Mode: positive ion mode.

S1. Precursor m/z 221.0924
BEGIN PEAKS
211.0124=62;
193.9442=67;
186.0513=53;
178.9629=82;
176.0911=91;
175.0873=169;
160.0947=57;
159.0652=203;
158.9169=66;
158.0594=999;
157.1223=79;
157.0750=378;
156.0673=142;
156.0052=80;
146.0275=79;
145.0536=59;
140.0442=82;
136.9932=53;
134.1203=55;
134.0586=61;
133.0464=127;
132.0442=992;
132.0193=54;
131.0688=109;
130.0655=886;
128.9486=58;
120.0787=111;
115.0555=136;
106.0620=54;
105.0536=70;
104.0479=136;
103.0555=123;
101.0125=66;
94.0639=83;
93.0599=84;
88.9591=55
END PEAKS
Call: Tentatively Oxindolylalanine, NC(CC1C(=O)Nc2ccccc21)C(=O)O (C11H12N2O3, [M+H]+). A better scan would help confirm this. (p = 0.51). Retention time: 1.8 min.
Fragment ions: 175.0873: C10H11N2O+ (loss of CH2O2) | 158.0594: C10H8NO+ (loss of CH5NO2) | 156.0673: C10H8N2+• | 132.0442: C8H6NO+ (loss of C3H7NO2) | 130.0655: C9H8N+ (loss of C2H5NO3) | 105.0536: C4H9O3+
Candidates for C11H12N2O3 [M+H]+, with the chance of each: Oxindolylalanine, NC(CC1C(=O)Nc2ccccc21)C(=O)O (51%) | 2-amino-3-(3-hydroxyindol-3-yl)propanoic acid, NC(CC1(O)C=Nc2ccccc21)C(=O)O (3%) | something else (46%)

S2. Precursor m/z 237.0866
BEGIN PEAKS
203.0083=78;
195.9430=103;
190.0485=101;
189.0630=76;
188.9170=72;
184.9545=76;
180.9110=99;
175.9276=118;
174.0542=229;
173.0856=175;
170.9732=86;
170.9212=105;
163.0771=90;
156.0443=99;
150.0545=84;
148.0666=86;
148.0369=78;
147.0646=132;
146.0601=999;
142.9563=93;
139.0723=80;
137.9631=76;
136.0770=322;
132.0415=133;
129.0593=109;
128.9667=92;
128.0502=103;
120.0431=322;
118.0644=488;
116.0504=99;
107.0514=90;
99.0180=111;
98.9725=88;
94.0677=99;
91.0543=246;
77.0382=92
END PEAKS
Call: Likely Formylkynurenine, NC(CC(=O)c1ccccc1NC=O)C(=O)O (C11H12N2O4, [M+H]+). (p = 0.82). Retention time: 2.0 min.
Fragment ions: 174.0542: C10H8NO2+ (loss of CH5NO2) | 156.0443: C10H6NO+ (loss of CH7NO3) | 150.0545: C8H8NO2+ (loss of C3H5NO2) | 146.0601: C9H8NO+ (loss of C2H5NO3) | 128.0502: C9H6N+ | 118.0644: C8H8N+ | 116.0504: C8H6N+ | 99.0180: C3H3N2O2+ | 91.0543: C7H7+ | 77.0382: C6H5+ phenyl
Candidates for C11H12N2O4 [M+H]+, with the chance of each: Formylkynurenine, NC(CC(=O)c1ccccc1NC=O)C(=O)O (82%) | 4-(2-aminophenyl)-2-formamido-4-oxobutanoic acid, Nc1ccccc1C(=O)CC(NC=O)C(=O)O (5%) | something else (13%)

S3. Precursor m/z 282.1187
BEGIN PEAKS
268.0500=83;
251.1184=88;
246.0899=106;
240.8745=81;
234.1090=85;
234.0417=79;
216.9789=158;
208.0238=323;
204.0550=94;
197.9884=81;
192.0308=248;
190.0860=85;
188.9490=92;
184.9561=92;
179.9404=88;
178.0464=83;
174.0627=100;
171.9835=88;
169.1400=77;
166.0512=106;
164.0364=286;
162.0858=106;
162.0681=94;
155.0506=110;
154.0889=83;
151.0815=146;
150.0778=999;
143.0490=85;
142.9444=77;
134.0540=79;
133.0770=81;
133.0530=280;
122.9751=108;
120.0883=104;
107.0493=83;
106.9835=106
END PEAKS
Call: Ion formula probably C11H16N5O4+. A better scan would help confirm this. (p = 0.82). Retention time: 2.0 min.
Fragment ions: 208.0238: C7H4N4O4+• | 150.0778: C6H8N5+ | 133.0770: C8H9N2+ | 133.0530: C8H7NO+• | 107.0493: C7H7O+

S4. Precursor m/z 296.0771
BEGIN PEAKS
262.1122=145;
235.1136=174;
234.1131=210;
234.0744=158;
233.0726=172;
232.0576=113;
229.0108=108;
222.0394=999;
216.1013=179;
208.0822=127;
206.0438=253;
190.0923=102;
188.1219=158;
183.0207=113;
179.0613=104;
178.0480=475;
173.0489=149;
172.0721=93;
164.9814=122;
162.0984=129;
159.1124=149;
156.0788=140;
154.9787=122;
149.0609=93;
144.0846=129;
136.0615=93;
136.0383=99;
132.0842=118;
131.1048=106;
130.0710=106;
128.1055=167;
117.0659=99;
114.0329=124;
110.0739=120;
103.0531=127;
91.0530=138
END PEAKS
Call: Ion formula probably C13H14NO7+. Retention time: 2.1 min.

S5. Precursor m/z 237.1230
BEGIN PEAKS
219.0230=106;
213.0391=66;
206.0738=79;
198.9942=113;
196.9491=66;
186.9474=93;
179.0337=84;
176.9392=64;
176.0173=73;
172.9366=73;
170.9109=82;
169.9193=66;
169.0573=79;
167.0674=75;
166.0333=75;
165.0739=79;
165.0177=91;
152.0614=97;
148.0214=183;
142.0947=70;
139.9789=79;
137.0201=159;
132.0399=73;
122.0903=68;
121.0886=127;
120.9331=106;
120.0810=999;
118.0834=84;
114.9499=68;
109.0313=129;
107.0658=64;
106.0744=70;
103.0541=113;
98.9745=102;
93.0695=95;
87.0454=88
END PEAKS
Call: Ion C12H17N2O3+, likely [M+H]+ of C12H16N2O3; structure open. (p = 0.73). Retention time: 2.5 min.
Fragment ions: 121.0886: C8H11N+• | 120.0810: C8H10N+ | 103.0541: C8H7+ | 93.0695: C7H9+

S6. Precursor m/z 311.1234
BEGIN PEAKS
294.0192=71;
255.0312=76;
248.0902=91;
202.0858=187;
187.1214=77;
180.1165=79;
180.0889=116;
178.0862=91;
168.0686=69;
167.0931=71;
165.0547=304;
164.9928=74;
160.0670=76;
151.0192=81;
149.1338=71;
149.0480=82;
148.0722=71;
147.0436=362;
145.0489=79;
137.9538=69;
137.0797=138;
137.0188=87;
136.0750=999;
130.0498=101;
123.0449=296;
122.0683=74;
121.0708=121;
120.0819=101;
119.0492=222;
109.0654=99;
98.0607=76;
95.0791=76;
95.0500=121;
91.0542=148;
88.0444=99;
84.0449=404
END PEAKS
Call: Likely Glutamyltyrosine, NC(CCC(=O)NC(Cc1ccc(O)cc1)C(=O)O)C(=O)O (C14H18N2O6, [M+H]+). Likely class: Carboxylic acids and derivatives. (p = 0.78). Retention time: 2.6 min.
Fragment ions: 202.0858: C12H12NO2+ | 180.0889: C9H12N2O2+• | 178.0862: C10H12NO2+ | 165.0547: C9H9O3+ | 147.0436: C9H7O2+ | 145.0489: C6H9O4+ | 137.0188: C2H5N2O5+ | 136.0750: C8H10NO+ tyrosine immonium | 130.0498: C5H8NO3+ | 123.0449: C7H7O2+ | 120.0819: C8H10N+ phenylalanine immonium | 119.0492: C8H7O+ | 109.0654: C7H9O+ | 98.0607: C5H8NO+ | 95.0500: C6H7O+ | 91.0542: C7H7+ benzyl/tropylium | 84.0449: C4H6NO+
Candidates for C14H18N2O6 [M+H]+, with the chance of each: Glutamyltyrosine, NC(CCC(=O)NC(Cc1ccc(O)cc1)C(=O)O)C(=O)O (78%) | something else (22%)

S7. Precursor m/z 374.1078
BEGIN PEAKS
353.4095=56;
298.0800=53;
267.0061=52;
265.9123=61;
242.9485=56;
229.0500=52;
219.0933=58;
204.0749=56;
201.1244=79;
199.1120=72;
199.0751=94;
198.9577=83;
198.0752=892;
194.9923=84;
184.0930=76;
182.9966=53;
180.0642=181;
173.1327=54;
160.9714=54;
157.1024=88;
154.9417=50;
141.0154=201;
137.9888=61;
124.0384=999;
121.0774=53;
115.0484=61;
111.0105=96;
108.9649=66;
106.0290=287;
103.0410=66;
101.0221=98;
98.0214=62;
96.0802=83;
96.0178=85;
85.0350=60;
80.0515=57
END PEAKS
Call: Ion formula probably C15H20NO10+. (p = 0.85). Retention time: 2.7 min.
Fragment ions: 229.0500: C13H9O4+ | 199.1120: C14H15O+ | 199.0751: C13H11O2+ | 198.0752: C9H12NO4+ | 160.9714: C4HO7+ | 124.0384: C6H6NO2+ | 106.0290: C6H4NO+ | 96.0802: C6H10N+

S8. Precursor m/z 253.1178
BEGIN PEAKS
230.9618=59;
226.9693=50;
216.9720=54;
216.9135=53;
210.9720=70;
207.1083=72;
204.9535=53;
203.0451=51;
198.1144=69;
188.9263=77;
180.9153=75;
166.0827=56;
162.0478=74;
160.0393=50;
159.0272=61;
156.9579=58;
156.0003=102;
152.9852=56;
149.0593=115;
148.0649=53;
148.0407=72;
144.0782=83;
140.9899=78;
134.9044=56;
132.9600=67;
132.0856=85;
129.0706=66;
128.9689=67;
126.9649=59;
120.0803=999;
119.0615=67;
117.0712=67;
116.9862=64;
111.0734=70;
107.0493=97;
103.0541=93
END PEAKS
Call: Ion C12H17N2O4+, likely [M+H]+ of C12H16N2O4; structure open. Likely class: Carboxylic acids and derivatives. (p = 0.82). Retention time: 2.7 min.
Fragment ions: 160.0393: C9H6NO2+ (loss of C3H11NO2) | 149.0593: C9H9O2+ | 129.0706: C10H9+ | 120.0803: C8H10N+ | 119.0615: C7H7N2+ | 107.0493: C7H7O+ | 103.0541: C8H7+
Candidates for C12H16N2O4 [M+H]+, with the chance of each: Ser-phe, NC(CO)C(=O)NC(Cc1ccccc1)C(=O)O (9%) | H-Phe-Ser-OH, NC(Cc1ccccc1)C(=O)NC(CO)C(=O)O (8%) | something else (83%)

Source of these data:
Source: Solanum tuberosum
Acquired on: maXis Impact
Flesh color: White
Method: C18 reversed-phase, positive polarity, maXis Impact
Treatment: raw (unprocessed)
Strain: Russet Burbank
Material: potato tuber
Project: Potato Metabolites - C18-LC-MS/MS - Positive Polarity
Repository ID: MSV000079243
